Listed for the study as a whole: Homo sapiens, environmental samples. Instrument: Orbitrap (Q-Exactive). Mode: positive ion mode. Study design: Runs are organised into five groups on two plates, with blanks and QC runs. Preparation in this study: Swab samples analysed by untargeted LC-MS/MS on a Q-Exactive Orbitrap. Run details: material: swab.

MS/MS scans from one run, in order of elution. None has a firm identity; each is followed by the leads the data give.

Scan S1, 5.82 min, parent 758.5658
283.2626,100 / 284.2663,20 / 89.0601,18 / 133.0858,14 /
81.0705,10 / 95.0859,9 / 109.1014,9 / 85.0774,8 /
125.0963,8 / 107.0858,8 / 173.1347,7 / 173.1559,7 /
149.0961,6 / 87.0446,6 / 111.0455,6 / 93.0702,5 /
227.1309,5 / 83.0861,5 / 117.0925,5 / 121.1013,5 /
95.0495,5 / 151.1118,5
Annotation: Fragments with one fitting formula: 109.1014 C8H13+, 107.0858 C8H11+, 95.0859 C7H11+, 95.0495 C6H7O+, 93.0702 C7H9+, 89.0601 C4H9O2+, 87.0446 C4H7O2+, 83.0861 C6H11+, 81.0705 C6H9+. Commonly read as 89.0601 (polyethylene glycol unit), though other structures fit.

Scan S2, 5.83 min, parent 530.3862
95.0859,100 = C7H11+ / 81.0704,75 = C6H9+ / 191.1791,75 = C14H23+ / 109.1014,70 = C8H13+ /
107.0857,54 = C8H11+ / 95.0505,53 / 83.0861,52 = C6H11+ / 121.1012,50 /
453.3359,48 = C30H45O3+ (C2H7NO2 lost) / 125.0960,46 / 109.0651,44 = C7H9O+ / 313.2733,43 = C19H37O3+ /
93.0704,43 = C7H9+ / 495.3695,41 = C32H49NO3+• / 135.1169,39 = C10H15+ / 111.0819,38 /
147.1166,37 = C11H15+ / 97.1016,37 = C7H13+ / 203.1461,35 / 133.1028,35 /
123.1168,34 = C9H15+ / 97.0651,33 = C6H9O+
Annotation: Best ion formula, uncertain: C32H52NO5+. A better scan would help confirm this.

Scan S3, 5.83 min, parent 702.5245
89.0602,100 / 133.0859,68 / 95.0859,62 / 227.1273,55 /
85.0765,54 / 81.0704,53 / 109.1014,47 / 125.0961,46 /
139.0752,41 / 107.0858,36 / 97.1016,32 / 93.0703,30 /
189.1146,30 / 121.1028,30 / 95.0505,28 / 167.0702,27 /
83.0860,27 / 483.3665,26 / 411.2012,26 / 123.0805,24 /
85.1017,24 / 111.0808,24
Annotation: Fragments with one fitting formula: 111.0808 C7H11O+, 109.1014 C8H13+, 107.0858 C8H11+, 97.1016 C7H13+, 95.0859 C7H11+, 93.0703 C7H9+, 89.0602 C4H9O2+, 85.1017 C6H13+, 85.0765 C4H9N2+, 83.0860 C6H11+, 81.0704 C6H9+. Commonly read as 89.0602 (polyethylene glycol unit), though other structures fit.

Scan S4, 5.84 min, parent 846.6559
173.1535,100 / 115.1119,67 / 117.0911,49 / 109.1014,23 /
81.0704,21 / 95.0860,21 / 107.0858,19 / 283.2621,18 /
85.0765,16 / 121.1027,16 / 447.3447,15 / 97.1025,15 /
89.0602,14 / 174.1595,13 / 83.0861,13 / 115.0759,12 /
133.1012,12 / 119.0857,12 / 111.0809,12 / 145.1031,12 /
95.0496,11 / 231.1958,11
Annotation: Fragments with one fitting formula: 173.1535 C10H21O2+, 119.0857 C9H11+, 117.0911 C6H13O2+, 115.1119 C7H15O+, 115.0759 C6H11O2+, 111.0809 C7H11O+, 109.1014 C8H13+, 107.0858 C8H11+, 95.0860 C7H11+, 95.0496 C6H7O+, 89.0602 C4H9O2+, 85.0765 C4H9N2+, 83.0861 C6H11+, 81.0704 C6H9+.

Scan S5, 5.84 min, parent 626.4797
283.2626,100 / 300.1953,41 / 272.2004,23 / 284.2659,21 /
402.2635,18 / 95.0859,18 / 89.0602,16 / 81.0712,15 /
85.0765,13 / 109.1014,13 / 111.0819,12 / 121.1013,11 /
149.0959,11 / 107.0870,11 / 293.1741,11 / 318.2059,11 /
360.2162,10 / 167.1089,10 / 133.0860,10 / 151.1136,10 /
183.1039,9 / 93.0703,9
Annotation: Fragments with one fitting formula: 109.1014 C8H13+, 95.0859 C7H11+, 93.0703 C7H9+, 89.0602 C4H9O2+, 85.0765 C4H9N2+. Commonly read as 89.0602 (polyethylene glycol unit), though other structures fit.

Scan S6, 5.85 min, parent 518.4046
227.1274,100 = C12H19O4+ / 313.2731,71 = C19H37O3+ / 245.1379,65 = C12H21O5+ / 483.3673,54 = C28H51O6+ (H2O + NH3 lost) /
189.1119,49 = C9H17O4+ / 125.0961,48 / 97.1015,34 = C7H13+ / 484.3706,21 /
314.2764,17 / 228.1308,14 / 95.0859,14 = C7H11+ / 83.0860,13 = C6H11+ /
171.1013,12 = C9H15O3+ / 81.0704,12 = C6H9+ / 107.0858,10 = C8H11+ / 246.1414,10 /
109.1014,10 = C8H13+ / 85.1016,8 = C6H13+ / 111.0807,5 = C7H11O+ / 190.1153,5 /
135.0804,5 / 153.0909,5
Annotation: Best ion formula, uncertain: C28H56NO7+.

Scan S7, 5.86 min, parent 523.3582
523.3593,100 = C28H52NaO7+ precursor / 89.0602,21 / 95.0858,15 = C7H11+ / 109.1014,15 = C8H13+ /
81.0704,13 = C6H9+ / 133.0860,12 / 211.0941,12 = C9H16NaO4+ / 107.0858,11 = C8H11+ /
93.0703,10 = C7H9+ / 121.1012,9 / 85.0765,8 / 135.1170,7 = C10H15+ /
85.1016,7 = C6H13+ / 147.1166,6 = C11H15+ / 119.0857,6 = C9H11+ / 83.0868,6 /
149.0965,6 / 95.0498,6 = C6H7O+ / 123.1184,6 / 283.2637,6 = C18H35O2+ /
109.0650,6 = C7H9O+ / 125.0962,6
Annotation: Best ion formula, uncertain: C28H52NaO7+.

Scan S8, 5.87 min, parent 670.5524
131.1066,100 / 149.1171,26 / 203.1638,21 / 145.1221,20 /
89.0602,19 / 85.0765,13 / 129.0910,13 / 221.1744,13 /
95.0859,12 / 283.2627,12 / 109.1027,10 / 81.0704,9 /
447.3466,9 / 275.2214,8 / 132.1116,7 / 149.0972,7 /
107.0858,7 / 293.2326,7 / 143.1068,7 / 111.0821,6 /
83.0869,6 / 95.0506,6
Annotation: Fragments with one fitting formula: 149.1171 C7H17O3+, 145.1221 C8H17O2+, 143.1068 C8H15O2+, 131.1066 C7H15O2+, 129.0910 C7H13O2+, 107.0858 C8H11+, 95.0859 C7H11+, 89.0602 C4H9O2+, 85.0765 C4H9N2+, 81.0704 C6H9+. Commonly read as 89.0602 (polyethylene glycol unit), though other structures fit.

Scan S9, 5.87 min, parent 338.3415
338.3412,100 = C22H44NO+ precursor / 83.0869,69 / 97.1016,62 = C7H13+ / 95.0860,57 = C7H11+ /
81.0705,43 = C6H9+ / 109.1014,41 = C8H13+ / 135.1185,38 / 121.1013,36 /
303.3041,34 = C22H39+ (H2O + NH3 lost) / 321.3143,33 = C22H41O+ (NH3 lost) / 111.1184,30 / 123.1185,25 /
107.0870,24 / 100.0761,21 = C5H10NO+ / 149.1325,20 = C11H17+ / 85.1026,20 /
163.1481,19 = C12H19+ / 114.0918,18 = C6H12NO+ / 111.0808,18 = C7H11O+ / 93.0713,18 /
97.0662,15 / 125.0978,14
Annotation: The ion is C22H44NO+. Class: Fatty Acyls.

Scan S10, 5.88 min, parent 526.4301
89.0602,100 / 133.0859,62 / 95.0860,28 = C7H11+ / 81.0705,25 = C6H9+ /
85.1026,25 / 109.1015,18 = C8H13+ / 177.1145,17 / 107.0859,15 = C8H11+ /
327.2003,15 = C14H31O8+ / 95.0506,14 / 93.0704,12 = C7H9+ / 509.4059,12 = C27H57O8+ (NH3 lost) /
83.0869,11 / 97.1026,11 / 151.1118,10 = C10H15O+ / 121.1029,10 /
119.0872,10 / 111.0808,10 = C7H11O+ / 147.1167,9 = C11H15+ / 99.0455,9 /
125.0979,9 / 153.0910,9
Annotation: Ion C27H60NO8+, likely [M+NH4]+ of C27H56O8; structure open. Class: Organooxygen compounds. A better scan would help confirm this.
Candidates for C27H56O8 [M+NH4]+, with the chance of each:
  CCCCCCCCCCCCCOCCOCCOCCOCCOCCOCCOCCO, p=0.15
  CCCCCCCCCCCC(C)OCCOCCOCCOCCOCCOCCOCCO (in silico), p=0.08
  none of these, p=0.77

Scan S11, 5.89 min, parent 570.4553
89.0602,100 = C4H9O2+ / 133.0859,70 / 85.1017,29 = C6H13+ / 177.1122,23 = C8H17O4+ /
95.0859,20 = C7H11+ / 81.0704,19 = C6H9+ / 193.1221,17 = C12H17O2+ / 209.1169,14 = C12H17O3+ /
93.0703,14 = C7H9+ / 109.1015,14 = C8H13+ / 371.2261,13 / 553.4279,12 /
95.0495,11 = C6H7O+ / 121.1015,11 / 107.0859,11 = C8H11+ / 149.0981,11 /
83.0862,10 = C6H11+ / 313.2735,10 = C19H37O3+ / 153.0909,9 / 147.1166,9 = C11H15+ /
99.0446,9 = C5H7O2+ / 537.3777,9
Annotation: Best ion formula, uncertain: C29H64NO9+. A better scan would help confirm this.

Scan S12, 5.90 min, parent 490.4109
313.2732,100 = C19H37O3+ / 455.3727,97 = C27H51O5+ (H2O + NH3 lost) / 217.1432,73 = C11H21O4+ / 97.1016,43 = C7H13+ /
125.0962,38 / 456.3766,35 / 95.0859,32 = C7H11+ / 81.0704,28 = C6H9+ /
314.2766,28 / 83.0869,25 / 107.0859,23 = C8H11+ / 109.1014,22 = C8H13+ /
239.2406,20 / 85.1017,14 = C6H13+ / 123.1170,12 = C9H15+ / 79.0548,11 = C6H7+ /
143.1084,11 / 218.1466,10 / 121.1013,8 / 199.1329,8 = C11H19O3+ /
89.0611,8 / 93.0703,7 = C7H9+
Annotation: Best ion formula, uncertain: C27H56NO6+.

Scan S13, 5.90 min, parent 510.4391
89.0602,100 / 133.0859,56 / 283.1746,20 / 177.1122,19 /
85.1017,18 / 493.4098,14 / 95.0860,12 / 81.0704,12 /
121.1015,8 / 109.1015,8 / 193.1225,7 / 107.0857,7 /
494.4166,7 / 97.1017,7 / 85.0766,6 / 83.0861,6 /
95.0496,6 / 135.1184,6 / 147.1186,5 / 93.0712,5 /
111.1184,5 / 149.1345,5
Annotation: Fragments with one fitting formula: 109.1015 C8H13+, 107.0857 C8H11+, 97.1017 C7H13+, 95.0860 C7H11+, 95.0496 C6H7O+, 89.0602 C4H9O2+, 85.1017 C6H13+, 85.0766 C4H9N2+, 83.0861 C6H11+, 81.0704 C6H9+. Commonly read as 89.0602 (polyethylene glycol unit), though other structures fit.

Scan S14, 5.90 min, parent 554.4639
89.0602,100 / 133.0859,59 / 85.1017,21 = C6H13+ / 177.1119,16 /
95.0858,16 = C7H11+ / 81.0705,16 = C6H9+ / 109.1014,15 = C8H13+ / 85.0765,14 /
107.0870,14 / 99.0455,13 / 97.1016,13 = C7H13+ / 93.0703,13 = C7H9+ /
193.1251,10 / 111.0806,10 = C7H11O+ / 83.0861,10 = C6H11+ / 537.4388,9 /
149.0979,9 / 163.1136,9 / 121.1027,9 / 95.0506,9 /
101.0611,9 / 109.0663,8
Annotation: Ion C29H64NO8+, likely [M+NH4]+ of C29H60O8; structure open. A better scan would help confirm this.

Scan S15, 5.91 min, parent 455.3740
95.0859,100 = C7H11+ / 81.0704,91 = C6H9+ / 111.0807,85 = C7H11O+ / 455.3748,68 = C27H51O5+ precursor /
97.1016,67 = C7H13+ / 109.1014,61 = C8H13+ / 107.0871,56 / 83.0860,49 = C6H11+ /
125.0962,47 / 123.1185,44 / 181.1248,38 / 121.1013,36 /
137.1325,30 = C10H17+ / 401.2230,29 / 93.0713,29 / 79.0548,29 = C6H7+ /
135.1167,29 = C10H15+ / 163.1138,27 / 119.0857,25 = C9H11+ / 149.1326,24 = C11H17+ /
147.1170,23 = C11H15+ / 85.1016,23 = C6H13+
Annotation: Best ion formula, uncertain: C27H51O5+. Another ion of the same compound would help confirm this.
